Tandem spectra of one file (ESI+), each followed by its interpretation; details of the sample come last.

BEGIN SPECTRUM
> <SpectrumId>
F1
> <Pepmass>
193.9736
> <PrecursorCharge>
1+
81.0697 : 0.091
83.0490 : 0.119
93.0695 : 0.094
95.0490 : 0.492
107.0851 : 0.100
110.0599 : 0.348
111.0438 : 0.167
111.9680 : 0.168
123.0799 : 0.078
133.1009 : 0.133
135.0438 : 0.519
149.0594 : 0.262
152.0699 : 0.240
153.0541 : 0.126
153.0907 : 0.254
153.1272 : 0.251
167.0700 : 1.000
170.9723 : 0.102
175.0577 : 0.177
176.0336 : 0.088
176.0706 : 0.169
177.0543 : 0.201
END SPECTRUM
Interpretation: Unknown. tR 5.7 min.

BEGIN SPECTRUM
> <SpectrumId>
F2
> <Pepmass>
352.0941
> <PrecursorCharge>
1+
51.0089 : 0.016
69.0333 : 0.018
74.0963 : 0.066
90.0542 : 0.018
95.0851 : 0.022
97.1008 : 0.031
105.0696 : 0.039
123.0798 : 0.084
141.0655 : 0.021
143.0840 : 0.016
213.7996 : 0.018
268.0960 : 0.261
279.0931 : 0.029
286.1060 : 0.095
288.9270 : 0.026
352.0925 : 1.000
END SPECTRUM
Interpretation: [M+K]+ of C18H19NO4; a weak lead is Coumarin 314, CCOC(=O)c1cc2cc3c4c(c2oc1=O)CCCN4CCC3 or something close to it. Estimated probability 0.55. tR 5.7 min.
Structure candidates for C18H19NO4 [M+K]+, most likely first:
33% Coumarin 314, CCOC(=O)c1cc2cc3c4c(c2oc1=O)CCCN4CCC3
67% something else
Annotated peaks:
352.0925 precursor
286.1060 C16H16NO4+ (C2H3K lost)
268.0960 C16H14NO3+ (C2H5KO lost)
123.0798 C8H11O+
105.0696 C8H9+
97.1008 C7H13+
95.0851 C7H11+
90.0542 C3H8NO2+
74.0963 C4H12N+
69.0333 C4H5O+

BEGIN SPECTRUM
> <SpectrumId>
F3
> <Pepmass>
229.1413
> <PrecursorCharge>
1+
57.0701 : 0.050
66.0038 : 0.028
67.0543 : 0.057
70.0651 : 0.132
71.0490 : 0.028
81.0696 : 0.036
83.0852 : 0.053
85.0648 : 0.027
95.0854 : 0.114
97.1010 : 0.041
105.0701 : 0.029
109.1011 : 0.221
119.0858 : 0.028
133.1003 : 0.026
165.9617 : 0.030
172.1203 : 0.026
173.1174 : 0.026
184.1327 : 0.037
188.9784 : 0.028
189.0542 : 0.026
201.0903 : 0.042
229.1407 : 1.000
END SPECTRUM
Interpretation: By mass alone: 173.1174 C9H17O3+, 97.1010 C7H13+, 83.0852 C6H11+, 81.0696 C6H9+, 70.0651 C4H8N+, 57.0701 C4H9+. Possible markers: 70.0651 (proline immonium). tR 5.4 min.

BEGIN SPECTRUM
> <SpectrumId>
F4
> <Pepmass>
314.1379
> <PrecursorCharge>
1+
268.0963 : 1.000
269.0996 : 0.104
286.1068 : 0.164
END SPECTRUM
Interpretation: [M+H]+ of C18H19NO4; best candidate, uncertain: Coumarin 314, CCOC(=O)c1cc2cc3c4c(c2oc1=O)CCCN4CCC3. Likely class: Coumarins and derivatives. Estimated probability 0.60. tR 5.5 min.
Structure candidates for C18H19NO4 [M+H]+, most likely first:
60% Coumarin 314, CCOC(=O)c1cc2cc3c4c(c2oc1=O)CCCN4CCC3
40% something else
Annotated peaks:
286.1068 C16H16NO4+ (C2H4 lost)
268.0963 C16H14NO3+ (C2H6O lost)

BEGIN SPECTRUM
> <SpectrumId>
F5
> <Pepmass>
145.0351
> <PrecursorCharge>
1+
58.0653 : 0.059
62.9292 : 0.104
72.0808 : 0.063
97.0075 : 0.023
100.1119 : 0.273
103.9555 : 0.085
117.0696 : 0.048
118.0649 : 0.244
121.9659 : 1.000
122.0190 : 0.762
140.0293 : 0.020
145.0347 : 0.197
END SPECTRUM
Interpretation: Not annotated. tR 5.8 min.

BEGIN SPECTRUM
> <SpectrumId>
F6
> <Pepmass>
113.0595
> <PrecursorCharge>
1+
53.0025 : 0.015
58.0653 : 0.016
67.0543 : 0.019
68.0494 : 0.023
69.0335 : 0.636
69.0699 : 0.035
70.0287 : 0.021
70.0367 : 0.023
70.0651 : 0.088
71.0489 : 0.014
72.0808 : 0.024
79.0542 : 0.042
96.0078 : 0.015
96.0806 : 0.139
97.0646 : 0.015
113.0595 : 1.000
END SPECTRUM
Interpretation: By mass alone: 79.0542 C6H7+, 69.0699 C5H9+, 69.0335 C4H5O+. tR 5.4 min.

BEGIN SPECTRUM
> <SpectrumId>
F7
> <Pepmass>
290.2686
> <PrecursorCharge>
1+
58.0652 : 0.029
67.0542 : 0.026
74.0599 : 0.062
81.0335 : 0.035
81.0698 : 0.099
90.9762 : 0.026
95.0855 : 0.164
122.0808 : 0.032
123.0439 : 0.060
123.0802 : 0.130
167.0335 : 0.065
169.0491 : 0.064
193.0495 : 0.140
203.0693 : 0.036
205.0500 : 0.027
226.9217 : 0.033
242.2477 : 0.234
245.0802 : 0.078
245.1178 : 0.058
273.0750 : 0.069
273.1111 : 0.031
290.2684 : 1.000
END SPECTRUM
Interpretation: Best ion formula, uncertain: C16H36NO3+. Estimated probability 0.71. tR 5.4 min.
Annotated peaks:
290.2684 precursor
242.2477 C15H32NO+ (CH4O2 lost)
123.0802 C8H11O+ (C8H25NO2 lost)
122.0808 C4H12NO3+ (C12H24 lost)
95.0855 C7H11+ (C9H25NO3 lost)
81.0698 C6H9+
81.0335 C5H5O+
74.0599 C3H8NO+
67.0542 C5H7+
58.0652 C3H8N+

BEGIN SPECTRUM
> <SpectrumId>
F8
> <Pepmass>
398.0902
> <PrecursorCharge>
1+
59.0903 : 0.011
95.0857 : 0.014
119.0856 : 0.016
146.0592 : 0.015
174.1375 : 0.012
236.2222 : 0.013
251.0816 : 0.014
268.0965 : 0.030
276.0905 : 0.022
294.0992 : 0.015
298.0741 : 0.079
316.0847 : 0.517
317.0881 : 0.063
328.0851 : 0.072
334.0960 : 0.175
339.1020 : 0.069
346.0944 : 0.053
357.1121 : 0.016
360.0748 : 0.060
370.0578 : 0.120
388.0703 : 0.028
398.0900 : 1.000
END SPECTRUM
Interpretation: Ranked ion formulas (unconfirmed): C17H20NO8S+ 0.52; C16H20F3KN3OS+ 0.16. Under C17H20NO8S+: fragments: 370.0578 C15H16NO8S+, 360.0748 C14H18NO8S+, 328.0851 C14H18NO6S+, 316.0847 C13H18NO6S+, 298.0741 C13H16NO5S+, 268.0965 C16H14NO3+. tR 5.6 min.

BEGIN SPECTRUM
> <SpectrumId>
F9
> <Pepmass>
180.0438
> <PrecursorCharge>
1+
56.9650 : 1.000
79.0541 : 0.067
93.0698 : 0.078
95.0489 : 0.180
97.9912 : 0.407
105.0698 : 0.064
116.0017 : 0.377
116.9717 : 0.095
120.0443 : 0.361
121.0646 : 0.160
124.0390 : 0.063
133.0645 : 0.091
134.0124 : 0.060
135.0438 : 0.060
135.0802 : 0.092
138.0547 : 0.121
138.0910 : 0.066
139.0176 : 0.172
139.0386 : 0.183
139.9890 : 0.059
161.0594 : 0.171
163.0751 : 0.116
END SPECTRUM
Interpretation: Reads as calcium adduct ion (CaC6H10N3O+). This scan alone may not settle the call. Estimated probability 0.73. tR 5.6 min.

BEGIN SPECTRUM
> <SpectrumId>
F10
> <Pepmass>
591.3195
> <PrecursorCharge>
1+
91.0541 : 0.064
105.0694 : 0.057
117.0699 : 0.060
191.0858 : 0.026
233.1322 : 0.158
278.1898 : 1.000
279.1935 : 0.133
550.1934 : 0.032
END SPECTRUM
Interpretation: Best ion formula, uncertain: C38H43N2O4+. This scan alone may not settle the call. Estimated probability 0.69. tR 5.6 min.
Annotated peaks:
278.1898 C20H24N+
233.1322 C18H17+
117.0699 C9H9+
105.0694 C8H9+
91.0541 C7H7+

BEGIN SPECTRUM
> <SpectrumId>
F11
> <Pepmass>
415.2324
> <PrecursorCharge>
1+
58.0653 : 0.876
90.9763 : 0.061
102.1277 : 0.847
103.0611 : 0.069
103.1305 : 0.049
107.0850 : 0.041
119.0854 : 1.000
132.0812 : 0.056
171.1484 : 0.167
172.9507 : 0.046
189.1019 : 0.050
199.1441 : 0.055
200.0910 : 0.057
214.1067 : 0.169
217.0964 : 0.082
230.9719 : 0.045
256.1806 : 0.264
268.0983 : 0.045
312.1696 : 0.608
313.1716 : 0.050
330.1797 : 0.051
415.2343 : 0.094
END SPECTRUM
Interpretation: [M+H]+ of C22H30N4O4; a weak lead is Tentoxin, CC(C)CC1NC(=O)C(C)N(C)C(=O)CNC(=O)C(=Cc2ccccc2)N(C)C1=O or something close to it. This scan alone may not settle the call. Estimated probability 0.58. tR 5.8 min.
Structure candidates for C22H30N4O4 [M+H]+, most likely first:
58% Tentoxin, CC(C)CC1NC(=O)C(C)N(C)C(=O)CNC(=O)C(=Cc2ccccc2)N(C)C1=O
5% CCCCC1NC(=O)C(C)N(C)C(=O)CNC(=O)C(=Cc2ccccc2)N(C)C1=O
4% CC(C)CC1NC(=O)C(=Cc2ccccc2)N(C)C(=O)CNC(=O)C(C)N(C)C1=O
33% something else
Annotated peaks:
415.2343 precursor
330.1797 C18H24N3O3+ (C4H7NO lost)
312.1696 C18H22N3O2+ (C4H9NO2 lost)
256.1806 C16H22N3+ (C6H9NO4 lost)
217.0964 C12H13N2O2+ (C10H18N2O2 lost)
214.1067 C10H16NO4+
200.0910 C9H14NO4+
199.1441 C10H19N2O2+
189.1019 C11H13N2O+
171.1484 C9H19N2O+
132.0812 C9H10N+
119.0854 C9H11+
107.0850 C8H11+
102.1277 C6H16N+
58.0653 C3H8N+

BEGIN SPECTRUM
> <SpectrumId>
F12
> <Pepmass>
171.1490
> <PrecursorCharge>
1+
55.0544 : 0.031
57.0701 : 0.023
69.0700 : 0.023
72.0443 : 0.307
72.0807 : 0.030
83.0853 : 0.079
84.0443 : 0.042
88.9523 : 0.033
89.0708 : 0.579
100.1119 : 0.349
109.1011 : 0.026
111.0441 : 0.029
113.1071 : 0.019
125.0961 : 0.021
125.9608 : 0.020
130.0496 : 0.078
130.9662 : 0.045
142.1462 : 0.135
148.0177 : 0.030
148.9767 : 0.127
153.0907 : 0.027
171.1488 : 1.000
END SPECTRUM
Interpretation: Likely formula C9H18N2O ([M+H]+, ion C9H19N2O+). Estimated probability 0.86. tR 5.8 min.
Annotated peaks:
171.1488 precursor
109.1011 C8H13+ (CH6N2O lost)
100.1119 C6H14N+ (C3H5NO lost)
89.0708 C3H9N2O+ (C6H10 lost)
84.0443 C4H6NO+ (C5H13N lost)
83.0853 C6H11+ (C3H8N2O lost)
72.0807 C4H10N+ (C5H9NO lost)
72.0443 C3H6NO+ (C6H13N lost)
57.0701 C4H9+ (C5H10N2O lost)
55.0544 C4H7+ (C5H12N2O lost)

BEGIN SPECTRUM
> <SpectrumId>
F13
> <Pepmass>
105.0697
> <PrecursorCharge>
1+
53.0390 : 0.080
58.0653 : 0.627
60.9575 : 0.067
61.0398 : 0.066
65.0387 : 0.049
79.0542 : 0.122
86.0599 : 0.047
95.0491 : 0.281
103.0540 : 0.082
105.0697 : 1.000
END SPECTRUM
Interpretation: The ion is C8H9+. tR 5.4 min.

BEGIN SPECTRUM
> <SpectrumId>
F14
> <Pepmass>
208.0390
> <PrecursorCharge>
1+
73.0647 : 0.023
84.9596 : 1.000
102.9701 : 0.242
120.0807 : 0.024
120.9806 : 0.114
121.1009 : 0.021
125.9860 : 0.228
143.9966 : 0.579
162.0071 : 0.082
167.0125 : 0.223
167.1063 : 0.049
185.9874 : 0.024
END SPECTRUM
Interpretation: Reads as calcium adduct ion (CaC7H10N3O2+). Estimated probability 0.63. tR 5.3 min.

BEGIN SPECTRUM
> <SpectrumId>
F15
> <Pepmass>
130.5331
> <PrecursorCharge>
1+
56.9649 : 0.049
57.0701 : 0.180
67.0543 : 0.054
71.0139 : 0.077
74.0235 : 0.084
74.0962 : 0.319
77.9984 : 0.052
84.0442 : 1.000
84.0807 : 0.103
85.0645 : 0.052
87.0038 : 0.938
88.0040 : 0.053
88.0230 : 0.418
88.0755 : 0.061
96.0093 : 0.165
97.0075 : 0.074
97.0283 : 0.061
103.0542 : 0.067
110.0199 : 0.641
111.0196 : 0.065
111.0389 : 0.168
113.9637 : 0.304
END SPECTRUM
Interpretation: Unassigned. tR 5.6 min.

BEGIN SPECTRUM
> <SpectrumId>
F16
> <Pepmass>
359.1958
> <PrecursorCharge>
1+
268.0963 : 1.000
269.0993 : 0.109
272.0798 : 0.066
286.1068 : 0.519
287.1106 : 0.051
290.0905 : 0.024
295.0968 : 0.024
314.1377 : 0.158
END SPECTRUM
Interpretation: Best ion formula, uncertain: C20H27N2O4+. Much of the strong signal is not assigned to this ion. tR 5.7 min.

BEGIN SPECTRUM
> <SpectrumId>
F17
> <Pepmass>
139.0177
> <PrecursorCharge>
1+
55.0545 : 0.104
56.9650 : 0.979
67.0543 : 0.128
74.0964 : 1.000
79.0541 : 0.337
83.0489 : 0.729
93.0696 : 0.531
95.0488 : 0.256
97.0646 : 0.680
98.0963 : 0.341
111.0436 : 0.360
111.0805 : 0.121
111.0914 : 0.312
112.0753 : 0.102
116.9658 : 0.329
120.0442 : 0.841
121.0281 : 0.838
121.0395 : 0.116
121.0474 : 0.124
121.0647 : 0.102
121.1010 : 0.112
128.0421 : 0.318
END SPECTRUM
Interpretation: Reads as calcium adduct ion (CaC4H7N2O+). This scan alone may not settle the call. Estimated probability 0.77. tR 5.3 min.

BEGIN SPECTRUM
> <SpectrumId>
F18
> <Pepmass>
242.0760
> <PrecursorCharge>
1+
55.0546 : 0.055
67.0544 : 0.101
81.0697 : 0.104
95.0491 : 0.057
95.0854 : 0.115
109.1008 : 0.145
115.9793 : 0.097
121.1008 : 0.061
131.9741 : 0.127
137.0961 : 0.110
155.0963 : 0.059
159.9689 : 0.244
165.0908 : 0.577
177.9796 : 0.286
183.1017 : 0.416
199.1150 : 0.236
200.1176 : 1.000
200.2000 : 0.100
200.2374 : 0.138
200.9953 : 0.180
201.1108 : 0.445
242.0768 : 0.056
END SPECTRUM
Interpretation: By mass alone: 55.0546 C4H7+. tR 5.5 min.

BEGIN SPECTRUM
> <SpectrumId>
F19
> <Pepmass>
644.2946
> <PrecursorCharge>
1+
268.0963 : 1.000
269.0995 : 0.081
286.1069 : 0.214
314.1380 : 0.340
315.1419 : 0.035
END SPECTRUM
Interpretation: [2M+NH4]+ of C18H19NO4; best candidate, uncertain: Coumarin 314, CCOC(=O)c1cc2cc3c4c(c2oc1=O)CCCN4CCC3. Another ion of the same compound would help confirm this. Estimated probability 0.55. tR 5.5 min.
Annotated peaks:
314.1380 C18H20NO4+
286.1069 C16H16NO4+
268.0963 C16H14NO3+

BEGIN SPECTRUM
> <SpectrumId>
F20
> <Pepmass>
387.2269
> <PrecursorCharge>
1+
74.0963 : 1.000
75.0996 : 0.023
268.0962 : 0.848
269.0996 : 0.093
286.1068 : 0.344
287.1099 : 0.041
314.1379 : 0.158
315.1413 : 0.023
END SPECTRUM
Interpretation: Likely formula C22H30N2O4 ([M+H]+, ion C22H31N2O4+). Estimated probability 0.90. tR 5.7 min.
Annotated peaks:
314.1379 C18H20NO4+ (C4H11N lost)
286.1068 C16H16NO4+ (C6H15N lost)
74.0963 C4H12N+

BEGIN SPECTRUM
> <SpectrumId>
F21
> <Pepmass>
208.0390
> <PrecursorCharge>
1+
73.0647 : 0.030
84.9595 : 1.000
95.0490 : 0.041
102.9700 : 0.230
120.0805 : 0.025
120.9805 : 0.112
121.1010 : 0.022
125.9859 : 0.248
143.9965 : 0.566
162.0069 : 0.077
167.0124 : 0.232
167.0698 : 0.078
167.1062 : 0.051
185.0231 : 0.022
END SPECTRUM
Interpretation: Likely inorganic or metal-containing ion. This scan alone may not settle the call. Estimated probability 0.78. tR 5.8 min.

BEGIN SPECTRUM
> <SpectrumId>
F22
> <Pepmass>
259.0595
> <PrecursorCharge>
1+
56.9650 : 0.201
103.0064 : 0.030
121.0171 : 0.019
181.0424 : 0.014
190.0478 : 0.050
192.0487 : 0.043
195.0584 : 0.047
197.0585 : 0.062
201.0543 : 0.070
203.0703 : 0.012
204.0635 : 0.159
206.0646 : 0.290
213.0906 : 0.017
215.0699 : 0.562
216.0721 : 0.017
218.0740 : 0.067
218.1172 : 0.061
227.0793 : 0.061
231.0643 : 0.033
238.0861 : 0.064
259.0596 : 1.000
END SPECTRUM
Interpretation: The ion is C14H11O5+. tR 5.6 min.

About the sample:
Instrument: Q Exactive
Study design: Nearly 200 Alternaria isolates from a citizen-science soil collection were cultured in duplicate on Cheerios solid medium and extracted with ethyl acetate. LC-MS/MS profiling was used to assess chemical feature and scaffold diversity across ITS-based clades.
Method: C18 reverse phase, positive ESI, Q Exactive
Run type: standard
Extract: ethyl acetate
Data set: Chemical and Genetic Fungal Diversity
